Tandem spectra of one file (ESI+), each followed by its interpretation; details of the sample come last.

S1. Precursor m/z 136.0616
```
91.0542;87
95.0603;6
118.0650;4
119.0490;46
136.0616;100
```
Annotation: The ion is C5H6N5+. Retention time: 0.3 min.

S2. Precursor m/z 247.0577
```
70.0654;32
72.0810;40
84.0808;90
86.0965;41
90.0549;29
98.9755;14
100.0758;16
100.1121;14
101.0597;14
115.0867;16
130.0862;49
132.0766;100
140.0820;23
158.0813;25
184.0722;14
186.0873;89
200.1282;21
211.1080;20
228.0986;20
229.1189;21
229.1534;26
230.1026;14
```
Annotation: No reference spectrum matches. No confident formula. Fragments with one fitting formula: 158.0813 C7H12NO3+, 140.0820 C6H10N3O+, 130.0862 C6H12NO2+, 115.0867 C5H11N2O+, 101.0597 C5H9O2+, 100.0758 C5H10NO+, 90.0549 C3H8NO2+, 86.0965 C5H12N+, 84.0808 C5H10N+, 72.0810 C4H10N+, 70.0654 C4H8N+. Retention time: 0.3 min.

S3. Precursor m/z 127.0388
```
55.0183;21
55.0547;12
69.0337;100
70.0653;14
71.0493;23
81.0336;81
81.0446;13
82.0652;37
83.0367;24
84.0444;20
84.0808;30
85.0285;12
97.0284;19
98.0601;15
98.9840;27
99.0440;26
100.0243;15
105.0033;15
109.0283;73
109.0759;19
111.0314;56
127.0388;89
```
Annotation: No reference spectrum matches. No confident formula. Mass differences fit H2O to 109.0283, CO to 99.0440, CH2O to 97.0284, CH2O2 to 81.0336. Fragments with one fitting formula: 109.0283 C6H5O2+, 99.0440 C5H7O2+, 97.0284 C5H5O2+, 85.0285 C4H5O2+, 81.0446 C4H5N2+, 81.0336 C5H5O+, 71.0493 C4H7O+, 69.0337 C4H5O+, 55.0547 C4H7+, 55.0183 C3H3O+. Retention time: 0.3 min.

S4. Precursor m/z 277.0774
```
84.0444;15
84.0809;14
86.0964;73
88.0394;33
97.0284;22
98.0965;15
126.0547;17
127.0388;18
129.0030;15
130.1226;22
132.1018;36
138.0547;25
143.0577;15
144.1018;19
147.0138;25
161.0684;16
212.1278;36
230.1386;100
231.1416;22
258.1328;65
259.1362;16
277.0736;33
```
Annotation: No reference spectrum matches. No confident formula. Fragments with one fitting formula: 138.0547 C7H8NO2+, 126.0547 C6H8NO2+, 88.0394 C3H6NO2+, 84.0809 C5H10N+, 84.0444 C4H6NO+. Retention time: 0.4 min.

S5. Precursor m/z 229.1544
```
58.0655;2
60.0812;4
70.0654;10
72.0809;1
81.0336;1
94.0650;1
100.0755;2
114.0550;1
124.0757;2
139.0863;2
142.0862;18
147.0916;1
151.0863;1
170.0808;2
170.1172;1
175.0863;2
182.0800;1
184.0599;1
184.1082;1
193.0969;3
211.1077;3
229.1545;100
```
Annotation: [M]+ of C11H21N2O3; best candidate, uncertain: Tmap, CC(C(=O)N1CCCC1C(=O)[O-])[N+](C)(C)C. Estimated probability 0.66. Retention time: 0.4 min.
Fragment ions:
m/z 58.0655 C3H8N+
m/z 60.0812 C3H10N+
m/z 70.0654 C4H8N+
m/z 72.0809 C4H10N+
m/z 81.0336 C5H5O+
m/z 94.0650 C6H8N+
m/z 100.0755 C5H10NO+
m/z 114.0550 C5H8NO2+
m/z 124.0757 C7H10NO+
m/z 139.0863 C7H11N2O+ (loss of C4H10O2)
m/z 142.0862 C7H12NO2+ (loss of C4H9NO)
m/z 147.0916 C9H11N2+ (loss of C2H10O3)
m/z 151.0863 C8H11N2O+ (loss of C3H10O2)
m/z 170.0808 C8H12NO3+ (loss of C3H9N)
m/z 170.1172 C9H16NO2+ (loss of C2H5NO)
m/z 229.1545 precursor
Candidates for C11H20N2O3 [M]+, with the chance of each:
Tmap, CC(C(=O)N1CCCC1C(=O)[O-])[N+](C)(C)C 0.66
other 0.34

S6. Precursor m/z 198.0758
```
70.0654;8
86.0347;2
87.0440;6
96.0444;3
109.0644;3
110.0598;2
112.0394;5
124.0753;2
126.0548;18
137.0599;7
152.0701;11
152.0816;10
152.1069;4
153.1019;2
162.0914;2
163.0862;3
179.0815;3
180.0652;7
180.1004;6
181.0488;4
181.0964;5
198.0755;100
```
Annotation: Ion C9H12NO4+, likely [M+H]+ of C9H11NO4; structure open. Estimated probability 0.75. Retention time: 0.4 min.
Fragment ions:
m/z 70.0654 C4H8N+
m/z 87.0440 C4H7O2+
m/z 96.0444 C5H6NO+
m/z 109.0644 C7H9O+ (loss of C2H3NO3)
m/z 110.0598 C6H8NO+ (loss of C3H4O3)
m/z 112.0394 C5H6NO2+ (loss of C4H6O2)
m/z 124.0753 C7H10NO+ (loss of C2H2O3)
m/z 126.0548 C6H8NO2+ (loss of C3H4O2)
m/z 137.0599 C8H9O2+ (loss of CH3NO2)
m/z 152.0701 C8H10NO2+ (loss of CH2O2)
m/z 180.0652 C9H10NO3+ (loss of H2O)
m/z 181.0488 C9H9O4+ (loss of NH3)
m/z 198.0755 precursor
Candidates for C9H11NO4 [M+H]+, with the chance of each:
dopa, NC(Cc1ccc(O)c(O)c1)C(=O)O 0.08
O=C1C(O)CC2OCC3=CCOC3N12 0.04
other 0.88

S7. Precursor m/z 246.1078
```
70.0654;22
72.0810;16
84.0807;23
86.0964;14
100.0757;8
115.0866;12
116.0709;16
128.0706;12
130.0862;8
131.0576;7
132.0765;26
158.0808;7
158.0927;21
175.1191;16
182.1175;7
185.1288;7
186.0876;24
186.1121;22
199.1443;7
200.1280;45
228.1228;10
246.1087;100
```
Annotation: The ion is C9H16N3O5+. A better scan would help confirm this. Estimated probability 0.91. Retention time: 0.4 min.
Fragment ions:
m/z 70.0654 C4H8N+
m/z 72.0810 C4H10N+
m/z 84.0807 C5H10N+
m/z 86.0964 C5H12N+
m/z 100.0757 C5H10NO+
m/z 115.0866 C5H11N2O+
m/z 116.0709 C5H10NO2+
m/z 128.0706 C6H10NO2+
m/z 130.0862 C6H12NO2+
m/z 132.0765 C4H10N3O2+
m/z 158.0808 C7H12NO3+ (loss of C2H4N2O2)
m/z 158.0927 C6H12N3O2+ (loss of C3H4O3)
m/z 186.0876 C7H12N3O3+ (loss of C2H4O2)
m/z 246.1087 precursor

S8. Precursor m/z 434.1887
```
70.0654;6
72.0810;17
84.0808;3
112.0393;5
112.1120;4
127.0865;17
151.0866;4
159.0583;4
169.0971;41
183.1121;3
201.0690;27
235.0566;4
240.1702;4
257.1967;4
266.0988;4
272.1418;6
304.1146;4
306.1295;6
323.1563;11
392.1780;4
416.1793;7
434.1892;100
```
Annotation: Ion C17H32N5O4S2+, likely [M+H]+ of C17H31N5O4S2; structure open. Estimated probability 0.87. Retention time: 0.4 min.
Fragment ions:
m/z 70.0654 C4H8N+
m/z 72.0810 C4H10N+
m/z 84.0808 C5H10N+
m/z 112.0393 C5H6NO2+
m/z 112.1120 C7H14N+
m/z 127.0865 C6H11N2O+
m/z 151.0866 C8H11N2O+
m/z 159.0583 C6H11N2OS+
m/z 169.0971 C8H13N2O2+
m/z 183.1121 C9H15N2O2+
m/z 240.1702 C12H22N3O2+
m/z 257.1967 C12H25N4O2+
m/z 266.0988 C9H20N3O2S2+
m/z 272.1418 C12H22N3O2S+
m/z 304.1146 C12H22N3O2S2+
m/z 306.1295 C12H24N3O2S2+
m/z 323.1563 C12H27N4O2S2+
m/z 392.1780 C15H30N5O3S2+ (loss of C2H2O)
m/z 416.1793 C17H30N5O3S2+ (loss of H2O)
m/z 434.1892 precursor

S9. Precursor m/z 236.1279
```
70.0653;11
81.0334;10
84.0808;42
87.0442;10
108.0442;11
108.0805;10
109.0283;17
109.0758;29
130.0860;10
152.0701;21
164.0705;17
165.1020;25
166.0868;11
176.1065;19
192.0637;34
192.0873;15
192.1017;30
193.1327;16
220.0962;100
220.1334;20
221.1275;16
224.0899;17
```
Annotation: Best ion formula, uncertain: C13H18NO3+. Estimated probability 0.80. Retention time: 0.4 min.
Fragment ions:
m/z 70.0653 C4H8N+
m/z 81.0334 C5H5O+
m/z 84.0808 C5H10N+
m/z 87.0442 C4H7O2+
m/z 108.0442 C6H6NO+
m/z 108.0805 C7H10N+
m/z 109.0283 C6H5O2+
m/z 130.0860 C6H12NO2+
m/z 152.0701 C8H10NO2+ (loss of C5H8O)
m/z 164.0705 C9H10NO2+ (loss of C4H8O)
m/z 166.0868 C9H12NO2+ (loss of C4H6O)
m/z 176.1065 C11H14NO+ (loss of C2H4O2)
m/z 192.1017 C11H14NO2+ (loss of C2H4O)
m/z 220.0962 C12H14NO3+ (loss of CH4)

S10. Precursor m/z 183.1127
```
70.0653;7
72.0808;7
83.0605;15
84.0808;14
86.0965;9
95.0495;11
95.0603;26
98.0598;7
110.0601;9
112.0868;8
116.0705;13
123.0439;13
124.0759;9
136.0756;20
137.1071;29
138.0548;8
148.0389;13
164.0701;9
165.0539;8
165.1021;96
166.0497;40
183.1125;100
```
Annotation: Ion C9H15N2O2+, likely [M+H]+ of C9H14N2O2; structure open. Estimated probability 0.81. Retention time: 0.4 min.
Fragment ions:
m/z 70.0653 C4H8N+
m/z 72.0808 C4H10N+
m/z 83.0605 C4H7N2+
m/z 84.0808 C5H10N+ (loss of C4H5NO2)
m/z 86.0965 C5H12N+ (loss of C4H3NO2)
m/z 95.0495 C6H7O+ (loss of C3H8N2O)
m/z 95.0603 C5H7N2+ (loss of C4H8O2)
m/z 98.0598 C5H8NO+ (loss of C4H7NO)
m/z 110.0601 C6H8NO+ (loss of C3H7NO)
m/z 116.0705 C5H10NO2+ (loss of C4H5N)
m/z 123.0439 C7H7O2+ (loss of C2H8N2)
m/z 124.0759 C7H10NO+ (loss of C2H5NO)
m/z 136.0756 C8H10NO+ (loss of CH5NO)
m/z 137.1071 C8H13N2+ (loss of CH2O2)
m/z 138.0548 C7H8NO2+ (loss of C2H7N)
m/z 165.1021 C9H13N2O+ (loss of H2O)
m/z 183.1125 precursor

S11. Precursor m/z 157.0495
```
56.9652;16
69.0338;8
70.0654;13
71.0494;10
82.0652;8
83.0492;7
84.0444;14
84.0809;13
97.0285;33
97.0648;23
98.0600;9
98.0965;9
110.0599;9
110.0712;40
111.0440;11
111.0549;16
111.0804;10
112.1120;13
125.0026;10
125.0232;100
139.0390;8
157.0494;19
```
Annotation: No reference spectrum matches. No confident formula. Mass differences fit CH4O to 125.0232, CH2O2 to 111.0440, C2H4O2 to 97.0285, C3H2O3 to 71.0494. Fragments with one fitting formula: 139.0390 C7H7O3+, 125.0232 C6H5O3+, 111.0549 C5H7N2O+, 111.0440 C6H7O2+, 97.0648 C6H9O+, 97.0285 C5H5O2+, 84.0444 C4H6NO+, 83.0492 C5H7O+, 71.0494 C4H7O+, 69.0338 C4H5O+. Retention time: 0.5 min.

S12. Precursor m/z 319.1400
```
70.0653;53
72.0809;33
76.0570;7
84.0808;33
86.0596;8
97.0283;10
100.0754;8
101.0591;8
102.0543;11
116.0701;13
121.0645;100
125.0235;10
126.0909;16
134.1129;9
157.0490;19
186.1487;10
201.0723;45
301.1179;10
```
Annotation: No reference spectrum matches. No confident formula. Fragments with one fitting formula: 125.0235 C6H5O3+, 121.0645 C8H9O+, 116.0701 C5H10NO2+, 102.0543 C4H8NO2+, 100.0754 C5H10NO+, 97.0283 C5H5O2+, 86.0596 C4H8NO+, 84.0808 C5H10N+, 72.0809 C4H10N+, 70.0653 C4H8N+. Retention time: 0.5 min.

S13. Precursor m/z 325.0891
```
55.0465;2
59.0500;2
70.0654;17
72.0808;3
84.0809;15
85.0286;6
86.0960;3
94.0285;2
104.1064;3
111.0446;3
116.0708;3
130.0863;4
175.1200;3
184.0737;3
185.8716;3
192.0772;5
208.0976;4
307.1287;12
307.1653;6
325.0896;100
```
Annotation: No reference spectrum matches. No confident formula. Fragments with one fitting formula: 130.0863 C6H12NO2+, 116.0708 C5H10NO2+, 111.0446 C6H7O2+, 104.1064 C5H14NO+, 94.0285 C5H4NO+, 86.0960 C5H12N+, 85.0286 C4H5O2+, 84.0809 C5H10N+, 72.0808 C4H10N+, 70.0654 C4H8N+. Retention time: 0.5 min.

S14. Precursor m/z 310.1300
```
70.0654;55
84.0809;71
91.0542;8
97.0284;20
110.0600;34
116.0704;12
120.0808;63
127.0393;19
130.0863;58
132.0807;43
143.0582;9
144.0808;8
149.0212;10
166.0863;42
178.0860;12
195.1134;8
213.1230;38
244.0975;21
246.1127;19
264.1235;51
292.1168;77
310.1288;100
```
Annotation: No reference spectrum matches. No confident formula. Fragments with one fitting formula: 144.0808 C10H10N+, 132.0807 C9H10N+, 130.0863 C6H12NO2+, 127.0393 C6H7O3+, 120.0808 C8H10N+, 116.0704 C5H10NO2+, 110.0600 C6H8NO+, 97.0284 C5H5O2+, 91.0542 C7H7+, 84.0809 C5H10N+, 70.0654 C4H8N+. Retention time: 0.5 min.

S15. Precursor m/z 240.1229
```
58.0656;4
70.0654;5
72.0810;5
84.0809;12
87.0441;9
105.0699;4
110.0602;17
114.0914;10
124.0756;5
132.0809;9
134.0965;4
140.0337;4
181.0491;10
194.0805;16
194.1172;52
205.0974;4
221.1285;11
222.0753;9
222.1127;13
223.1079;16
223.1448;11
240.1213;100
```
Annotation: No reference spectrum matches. No confident formula. Mass differences fit H2O to 222.1127, CH2O2 to 194.1172, C2H6O to 194.0805, C3H9N to 181.0491. Fragments with one fitting formula: 140.0337 C6H6NO3+, 134.0965 C9H12N+, 132.0809 C9H10N+, 124.0756 C7H10NO+, 114.0914 C6H12NO+, 110.0602 C6H8NO+, 105.0699 C8H9+, 87.0441 C4H7O2+, 84.0809 C5H10N+, 72.0810 C4H10N+, 70.0654 C4H8N+, 58.0656 C3H8N+. Retention time: 0.5 min.

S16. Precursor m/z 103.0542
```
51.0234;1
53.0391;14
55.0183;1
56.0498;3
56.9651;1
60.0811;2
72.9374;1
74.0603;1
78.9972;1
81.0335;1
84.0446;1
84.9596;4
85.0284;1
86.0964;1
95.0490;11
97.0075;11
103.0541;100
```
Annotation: The ion is C8H7+. A better scan would help confirm this. Retention time: 0.5 min.

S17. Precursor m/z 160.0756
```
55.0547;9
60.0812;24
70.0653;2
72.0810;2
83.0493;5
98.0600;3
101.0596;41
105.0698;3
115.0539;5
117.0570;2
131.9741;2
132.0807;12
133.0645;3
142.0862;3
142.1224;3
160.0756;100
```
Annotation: The ion is C10H10NO+. Possibly formed in the source. Retention time: 0.5 min.

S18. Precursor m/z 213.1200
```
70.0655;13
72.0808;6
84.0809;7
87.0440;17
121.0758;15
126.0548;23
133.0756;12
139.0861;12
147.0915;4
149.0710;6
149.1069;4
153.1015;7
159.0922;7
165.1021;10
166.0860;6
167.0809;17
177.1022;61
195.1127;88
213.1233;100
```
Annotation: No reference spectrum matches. No confident formula. Fragments with one fitting formula: 87.0440 C4H7O2+, 84.0809 C5H10N+, 72.0808 C4H10N+, 70.0655 C4H8N+. Retention time: 0.5 min.

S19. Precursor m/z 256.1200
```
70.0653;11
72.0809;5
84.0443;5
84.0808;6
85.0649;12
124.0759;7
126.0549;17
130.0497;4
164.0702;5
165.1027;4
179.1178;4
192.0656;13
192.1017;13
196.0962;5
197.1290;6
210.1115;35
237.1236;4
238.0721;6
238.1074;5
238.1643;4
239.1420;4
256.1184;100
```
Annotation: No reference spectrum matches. No confident formula. Fragments with one fitting formula: 165.1027 C9H13N2O+, 124.0759 C7H10NO+, 85.0649 C5H9O+, 84.0808 C5H10N+, 84.0443 C4H6NO+, 72.0809 C4H10N+, 70.0653 C4H8N+. Retention time: 0.5 min.

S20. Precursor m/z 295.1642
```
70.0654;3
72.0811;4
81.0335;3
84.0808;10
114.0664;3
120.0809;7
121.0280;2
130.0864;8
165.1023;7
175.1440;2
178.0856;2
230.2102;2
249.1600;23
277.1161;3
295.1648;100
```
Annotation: Best ion formula, uncertain: C15H23N2O4+. Class: Carboxylic acids and derivatives. Estimated probability 0.67. Retention time: 0.5 min.
Fragment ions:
m/z 70.0654 C4H8N+
m/z 72.0811 C4H10N+
m/z 81.0335 C5H5O+
m/z 84.0808 C5H10N+
m/z 120.0809 C8H10N+
m/z 121.0280 C7H5O2+
m/z 130.0864 C6H12NO2+
m/z 165.1023 C9H13N2O+
m/z 175.1440 C8H19N2O2+
m/z 178.0856 C10H12NO2+
m/z 249.1600 C14H21N2O2+ (loss of CH2O2)
m/z 295.1648 precursor
Candidates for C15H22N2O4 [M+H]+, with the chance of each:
CC(C)C(NC(=O)C(O)C(N)Cc1ccccc1)C(=O)O 0.29
CCOc1ccc(NC(=O)CNC(C(=O)O)C(C)C)cc1 0.04
other 0.67

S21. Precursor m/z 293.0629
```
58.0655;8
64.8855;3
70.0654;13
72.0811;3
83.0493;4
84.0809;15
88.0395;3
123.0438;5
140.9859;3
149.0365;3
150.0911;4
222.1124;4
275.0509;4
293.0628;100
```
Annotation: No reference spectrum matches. No confident formula. Fragments with one fitting formula: 123.0438 C7H7O2+, 88.0395 C3H6NO2+, 84.0809 C5H10N+, 83.0493 C5H7O+, 72.0811 C4H10N+, 70.0654 C4H8N+, 58.0655 C3H8N+. Retention time: 0.6 min.

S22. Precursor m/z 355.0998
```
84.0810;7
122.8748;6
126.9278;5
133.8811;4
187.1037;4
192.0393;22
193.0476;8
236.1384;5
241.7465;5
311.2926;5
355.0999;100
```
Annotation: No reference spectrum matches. No confident formula. Mass differences fit C6H10O5 to 193.0476. Fragments with one fitting formula: 84.0810 C5H10N+. Retention time: 0.6 min.

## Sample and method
Source: Homo sapiens
Mass spectrometer: Q Exactive
Material: stool
Method: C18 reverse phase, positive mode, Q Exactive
Extract: ethanol-water (9:1)
Treatment: baseline (normal sleep)
Time: visit 1
Title: ONR Primary - Stool
Repository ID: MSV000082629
